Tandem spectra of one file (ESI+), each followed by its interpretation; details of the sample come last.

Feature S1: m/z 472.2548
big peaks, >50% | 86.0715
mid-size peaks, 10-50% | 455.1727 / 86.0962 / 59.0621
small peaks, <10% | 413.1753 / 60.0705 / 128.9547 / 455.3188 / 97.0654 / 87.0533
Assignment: Low-mass fragments fit 86.0962 C5H12N+. Ranked ion formulas (unconfirmed): C23H38NO9+ 0.20. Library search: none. RT = 0.5 min

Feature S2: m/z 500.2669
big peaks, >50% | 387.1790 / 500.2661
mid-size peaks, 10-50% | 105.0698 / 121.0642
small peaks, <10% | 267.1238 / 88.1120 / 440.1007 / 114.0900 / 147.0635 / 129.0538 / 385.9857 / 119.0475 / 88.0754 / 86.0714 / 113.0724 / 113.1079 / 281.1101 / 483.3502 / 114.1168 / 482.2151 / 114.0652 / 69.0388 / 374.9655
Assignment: Low-mass fragments fit 105.0698 C8H9+, 88.1120 C5H14N+. No confident formula. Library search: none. RT = 0.5 min

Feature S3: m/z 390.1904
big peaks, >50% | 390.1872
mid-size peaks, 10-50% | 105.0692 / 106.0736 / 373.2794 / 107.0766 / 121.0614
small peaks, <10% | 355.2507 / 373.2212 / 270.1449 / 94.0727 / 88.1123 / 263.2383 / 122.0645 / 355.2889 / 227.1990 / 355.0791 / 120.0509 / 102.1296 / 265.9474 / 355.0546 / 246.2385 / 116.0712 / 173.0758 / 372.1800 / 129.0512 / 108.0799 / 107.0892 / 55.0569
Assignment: Low-mass fragments fit 116.0712 C5H10NO2+, 105.0692 C8H9+, 88.1123 C5H14N+. No confident formula. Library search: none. RT = 0.6 min

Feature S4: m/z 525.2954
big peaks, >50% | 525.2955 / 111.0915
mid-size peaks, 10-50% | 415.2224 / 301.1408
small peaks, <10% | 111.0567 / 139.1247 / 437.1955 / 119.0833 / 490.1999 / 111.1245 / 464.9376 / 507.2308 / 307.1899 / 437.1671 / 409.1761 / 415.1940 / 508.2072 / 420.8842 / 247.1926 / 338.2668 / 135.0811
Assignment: Low-mass fragments fit 111.0915 C6H11N2+. Ranked ion formulas (unconfirmed): C30H41N2O6+ 0.09. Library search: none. RT = 0.7 min

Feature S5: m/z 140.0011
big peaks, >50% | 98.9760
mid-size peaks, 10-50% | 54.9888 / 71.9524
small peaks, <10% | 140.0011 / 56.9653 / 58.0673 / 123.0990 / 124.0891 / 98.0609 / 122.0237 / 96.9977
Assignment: Reads as inorganic or metal-containing ion. Estimated probability 0.80. RT = 0.9 min

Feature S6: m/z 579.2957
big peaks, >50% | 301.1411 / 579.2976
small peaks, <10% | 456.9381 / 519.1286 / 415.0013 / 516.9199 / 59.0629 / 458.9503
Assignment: Ranked ion formulas (unconfirmed): C34H43O8+ 0.09. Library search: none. RT = 1.1 min

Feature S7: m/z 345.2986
big peaks, >50% | 327.2908 [C20H39O3+ (loss of H2O)]
mid-size peaks, 10-50% | 345.3010 [C20H41O4+ precursor] / 253.2527 [C17H33O+ (loss of C3H8O3)]
small peaks, <10% | 328.0814 / 285.1684 / 271.2635 [C17H35O2+ (loss of C3H6O2)] / 57.0726 / 95.0864 [C7H11+] / 71.0876 / 123.1171 / 85.1016 / 109.1017 / 262.9811 / 81.0719 / 235.2431 / 97.1021 / 137.1339 / 83.0863 / 216.0316 / 67.0557 / 328.2153 / 304.1568 / 328.0136
Assignment: Tentatively the lipid MG 17:0 (C20H40O4, [M+H]+). Estimated probability 0.62. RT = 3.1 min

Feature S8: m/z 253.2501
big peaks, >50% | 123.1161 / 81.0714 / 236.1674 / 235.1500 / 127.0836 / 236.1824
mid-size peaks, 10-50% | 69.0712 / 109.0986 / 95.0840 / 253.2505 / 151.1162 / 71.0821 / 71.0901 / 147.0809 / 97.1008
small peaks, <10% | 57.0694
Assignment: Low-mass fragments fit 123.1161 C9H15+. No confident formula. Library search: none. RT = 3.2 min

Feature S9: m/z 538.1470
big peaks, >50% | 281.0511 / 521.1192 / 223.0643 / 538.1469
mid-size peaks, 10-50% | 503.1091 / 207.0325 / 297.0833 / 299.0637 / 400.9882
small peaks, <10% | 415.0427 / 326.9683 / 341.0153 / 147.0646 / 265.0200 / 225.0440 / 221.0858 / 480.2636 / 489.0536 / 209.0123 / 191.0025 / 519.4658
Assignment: Losses from the precursor: NH3 to 521.1192, H2O + NH3 to 503.1091. No confident formula. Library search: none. RT = 4.6 min

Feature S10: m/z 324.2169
big peaks, >50% | 324.2174 [C18H30NO4+ precursor]
mid-size peaks, 10-50% | 279.1600 [C16H23O4+ (loss of C2H7N)] / 149.0233 [C8H5O3+] / 205.0875
small peaks, <10% | 86.1011 / 263.9937 / 307.1775 / 289.1638 / 115.0768 / 307.2222 / 223.1140 / 198.1200 / 177.1250
Assignment: Ion formula probably C18H30NO4+. This spectrum alone may not be enough to confirm it. Estimated probability 0.80. RT = 6.4 min.
Possible structures for C18H26O4 [M+NH4]+ (probability): Dipentyl phthalate, CCCCCOC(=O)c1ccccc1C(=O)OCCCCC 0.28 | none of these 0.72

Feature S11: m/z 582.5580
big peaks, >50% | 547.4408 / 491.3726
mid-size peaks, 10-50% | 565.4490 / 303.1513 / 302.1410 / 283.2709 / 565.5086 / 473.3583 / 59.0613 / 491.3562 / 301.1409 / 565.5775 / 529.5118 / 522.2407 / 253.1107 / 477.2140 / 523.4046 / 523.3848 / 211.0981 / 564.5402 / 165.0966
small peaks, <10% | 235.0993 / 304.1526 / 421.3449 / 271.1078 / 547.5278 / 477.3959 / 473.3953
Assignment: Low-mass fragments fit 59.0613 C2H7N2+. No confident formula. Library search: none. RT = 6.6 min

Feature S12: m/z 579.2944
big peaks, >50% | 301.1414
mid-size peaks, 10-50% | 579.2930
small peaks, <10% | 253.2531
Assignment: Likely Dibutyl phthalate, CCCCOC(=O)c1ccccc1C(=O)OCCCC or a close isomer (C16H22O4, [2M+Na]+). Class: Benzene and substituted derivatives. Another ion of the same compound would help confirm this. Estimated probability 0.81. RT = 6.7 min

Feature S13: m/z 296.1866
big peaks, >50% | 149.0232 [C8H5O3+]
mid-size peaks, 10-50% | 279.1582 [C16H23O4+ (loss of NH3)] / 205.0856
small peaks, <10% | 121.0292
Assignment: Likely Dibutyl phthalate, CCCCOC(=O)c1ccccc1C(=O)OCCCC or a close isomer (C16H22O4, [M+NH4]+). Class: Benzene and substituted derivatives. Estimated probability 0.90. RT = 6.8 min.
Possible structures for C16H22O4 [M+NH4]+ (probability): Dibutyl phthalate, CCCCOC(=O)c1ccccc1C(=O)OCCCC 0.45 | Diisobutyl phthalate, CC(C)COC(=O)c1ccccc1C(=O)OCC(C)C 0.03 | none of these 0.52

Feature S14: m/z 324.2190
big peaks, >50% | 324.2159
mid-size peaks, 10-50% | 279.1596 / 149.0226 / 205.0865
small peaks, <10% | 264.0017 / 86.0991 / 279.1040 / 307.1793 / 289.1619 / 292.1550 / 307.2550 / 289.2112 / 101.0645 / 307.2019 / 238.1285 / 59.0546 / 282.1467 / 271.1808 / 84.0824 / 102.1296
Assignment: Losses from the precursor: C2H7N to 279.1596. Ranked ion formulas (unconfirmed): C18H30NO4+ 0.10. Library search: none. RT = 6.8 min

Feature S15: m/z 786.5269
big peaks, >50% | 786.5295 [C40H78NNaO10P+ precursor]
mid-size peaks, 10-50% | 685.4384 [C35H67NaO9P+]
small peaks, <10% | 579.5363 [C37H71O4+] / 207.9979 [C3H8NNaO6P+] / 727.5074 / 699.4994 / 727.5462 / 146.9818 [C2H5NaO4P+] / 726.4963 / 601.5074 / 124.0822 / 603.5225 / 704.4249 / 603.5341 / 601.5333 / 184.0691
Assignment: Likely formula C40H78NO10P ([M+Na]+, ion C40H78NNaO10P+). Class: Glycerophospholipids. Estimated probability 0.84. RT = 7.5 min

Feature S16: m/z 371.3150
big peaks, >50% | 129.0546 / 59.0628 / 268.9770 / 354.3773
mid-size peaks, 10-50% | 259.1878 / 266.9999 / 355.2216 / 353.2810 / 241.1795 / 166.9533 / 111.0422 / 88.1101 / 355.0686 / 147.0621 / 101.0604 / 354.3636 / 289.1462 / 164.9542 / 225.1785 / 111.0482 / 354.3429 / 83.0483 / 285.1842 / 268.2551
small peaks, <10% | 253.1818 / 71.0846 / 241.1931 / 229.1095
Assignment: Low-mass fragments fit 101.0604 C5H9O2+, 71.0846 C5H11+. No confident formula. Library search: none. RT = 7.9 min

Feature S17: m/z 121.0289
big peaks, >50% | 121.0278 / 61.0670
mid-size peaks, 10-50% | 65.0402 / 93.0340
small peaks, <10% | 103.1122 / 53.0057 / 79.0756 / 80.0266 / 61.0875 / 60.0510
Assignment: Ion formula C7H5O2+; adduct and structure open. RT = 7.9 min

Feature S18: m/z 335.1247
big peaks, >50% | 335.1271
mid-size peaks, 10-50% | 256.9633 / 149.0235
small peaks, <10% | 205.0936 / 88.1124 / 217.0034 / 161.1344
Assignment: Ion formula C19H20NaO4+; adduct and structure open. Another ion of the same compound would help confirm this. RT = 8.2 min

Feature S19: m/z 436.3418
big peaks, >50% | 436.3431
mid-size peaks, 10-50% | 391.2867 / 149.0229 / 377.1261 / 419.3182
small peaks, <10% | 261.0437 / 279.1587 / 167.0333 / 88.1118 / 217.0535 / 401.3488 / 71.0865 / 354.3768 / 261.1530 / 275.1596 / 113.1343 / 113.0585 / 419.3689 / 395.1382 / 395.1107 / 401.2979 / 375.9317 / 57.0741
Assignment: Ion formula probably C26H46NO4+. This spectrum alone may not be enough to confirm it. RT = 8.4 min

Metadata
Organism: Homo sapiens
Method: reversed-phase LC-MS positive mode QTOF
Material: lipid standards
Run type: standard
Study: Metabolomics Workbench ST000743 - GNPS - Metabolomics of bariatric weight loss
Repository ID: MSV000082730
